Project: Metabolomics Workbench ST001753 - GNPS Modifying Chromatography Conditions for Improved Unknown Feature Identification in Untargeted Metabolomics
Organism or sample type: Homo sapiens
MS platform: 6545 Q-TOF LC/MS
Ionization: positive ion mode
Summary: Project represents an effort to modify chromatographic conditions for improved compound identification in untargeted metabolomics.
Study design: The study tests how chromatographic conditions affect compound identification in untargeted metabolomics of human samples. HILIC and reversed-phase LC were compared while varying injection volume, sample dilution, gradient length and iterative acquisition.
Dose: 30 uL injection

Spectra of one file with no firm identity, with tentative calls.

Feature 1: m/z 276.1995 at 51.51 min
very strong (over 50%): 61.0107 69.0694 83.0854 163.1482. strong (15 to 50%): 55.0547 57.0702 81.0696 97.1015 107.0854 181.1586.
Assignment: Ranked ion formulas (unconfirmed): C14H30NO2S+ (89% of fragment height). Top candidate: [M+H]+ of C14H29NO2S. Low-mass fragments fit 97.1015 C7H13+, 83.0854 C6H11+, 69.0694 C5H9+, 57.0702 C4H9+, 55.0547 C4H7+.

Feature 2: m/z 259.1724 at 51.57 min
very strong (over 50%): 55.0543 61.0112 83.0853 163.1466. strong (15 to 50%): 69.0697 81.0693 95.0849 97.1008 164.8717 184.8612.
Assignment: Low-mass fragments fit 97.1008 C7H13+, 95.0849 C7H11+, 83.0853 C6H11+, 81.0693 C6H9+, 69.0697 C5H9+, 55.0543 C4H7+.

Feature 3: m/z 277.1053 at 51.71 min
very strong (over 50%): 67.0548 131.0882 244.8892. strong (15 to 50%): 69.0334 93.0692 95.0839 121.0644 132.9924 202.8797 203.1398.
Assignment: Ion formula probably C13H18NaO5+. Much of the strong signal is not assigned to this ion.

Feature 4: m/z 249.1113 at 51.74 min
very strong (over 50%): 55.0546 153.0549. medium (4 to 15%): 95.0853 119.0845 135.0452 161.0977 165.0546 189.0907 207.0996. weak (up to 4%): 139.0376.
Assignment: Ion formula probably C14H17O4+.

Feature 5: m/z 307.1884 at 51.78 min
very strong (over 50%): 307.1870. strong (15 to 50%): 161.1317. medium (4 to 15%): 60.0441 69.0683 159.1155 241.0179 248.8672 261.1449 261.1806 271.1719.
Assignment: Mass differences fit CH2O2 to 261.1806, C2H6O to 261.1449. Low-mass fragments fit 161.1317 C12H17+, 60.0441 C2H6NO+.

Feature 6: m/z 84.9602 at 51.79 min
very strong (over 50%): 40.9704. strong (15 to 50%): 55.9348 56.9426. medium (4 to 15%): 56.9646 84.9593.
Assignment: Reads as inorganic or metal-containing ion.

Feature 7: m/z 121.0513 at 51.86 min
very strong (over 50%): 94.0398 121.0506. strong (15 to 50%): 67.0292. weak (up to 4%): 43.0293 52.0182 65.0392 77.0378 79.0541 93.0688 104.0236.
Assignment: Likely Purine, c1ncc2nc[nH]c2n1 (C5H4N4, [M+H]+).
Chance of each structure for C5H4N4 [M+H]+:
- 0.85 Purine, c1ncc2nc[nH]c2n1
- 0.15 none of these

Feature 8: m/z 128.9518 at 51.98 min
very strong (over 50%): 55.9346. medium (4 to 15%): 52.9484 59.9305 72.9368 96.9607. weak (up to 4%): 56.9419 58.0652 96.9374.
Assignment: Reads as inorganic or metal-containing ion.

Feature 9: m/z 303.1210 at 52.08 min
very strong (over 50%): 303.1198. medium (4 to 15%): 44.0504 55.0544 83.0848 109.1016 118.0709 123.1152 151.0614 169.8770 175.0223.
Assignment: Ion formula probably C15H20NaO5+.

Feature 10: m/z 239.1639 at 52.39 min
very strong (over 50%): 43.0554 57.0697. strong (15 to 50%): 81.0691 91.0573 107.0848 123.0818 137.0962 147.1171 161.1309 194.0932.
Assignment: Low-mass fragments fit 147.1171 C11H15+, 137.0962 C9H13O+, 107.0848 C8H11+, 57.0697 C4H9+.

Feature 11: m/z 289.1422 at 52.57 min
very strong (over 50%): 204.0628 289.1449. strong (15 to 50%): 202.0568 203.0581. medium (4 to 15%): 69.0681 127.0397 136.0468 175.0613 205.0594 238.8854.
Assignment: Unknown.

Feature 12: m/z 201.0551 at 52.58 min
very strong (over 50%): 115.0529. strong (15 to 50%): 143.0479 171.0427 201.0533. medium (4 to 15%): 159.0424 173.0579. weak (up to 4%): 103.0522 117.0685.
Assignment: Ion formula probably C12H9O3+. The call may need more than this one scan.

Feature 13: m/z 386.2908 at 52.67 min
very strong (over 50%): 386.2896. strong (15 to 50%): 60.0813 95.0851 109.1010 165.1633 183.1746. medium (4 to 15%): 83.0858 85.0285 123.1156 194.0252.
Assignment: Ion C21H40NO5+, likely [M+H]+ of C21H39NO5; structure open.

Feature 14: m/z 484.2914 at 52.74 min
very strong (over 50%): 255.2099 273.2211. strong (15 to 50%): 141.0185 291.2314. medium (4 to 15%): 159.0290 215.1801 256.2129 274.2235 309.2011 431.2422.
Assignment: Likely Androsterone glucuronide, CC12CCC3C(CCC4CC(OC5OC(C(=O)O)C(O)C(O)C5O)CCC43C)C1CCC2=O or a close isomer (C25H38O8, [M+NH4]+).
Chance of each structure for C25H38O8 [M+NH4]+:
- 0.74 Androsterone glucuronide, CC12CCC3C(CCC4CC(OC5OC(C(=O)O)C(O)C(O)C5O)CCC43C)C1CCC2=O
- 0.05 5alpha-dihydrotestosterone 17-O-(beta-glucuronate), CC12CCC(=O)CC1CCC1C2CCC2(C)C(OC3OC(C(=O)O)C(O)C(O)C3O)CCC12
- 0.21 none of these

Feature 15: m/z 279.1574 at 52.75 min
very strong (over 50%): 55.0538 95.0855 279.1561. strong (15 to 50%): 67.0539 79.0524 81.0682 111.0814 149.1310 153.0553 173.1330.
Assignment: Ion formula probably C14H24NaO4+.
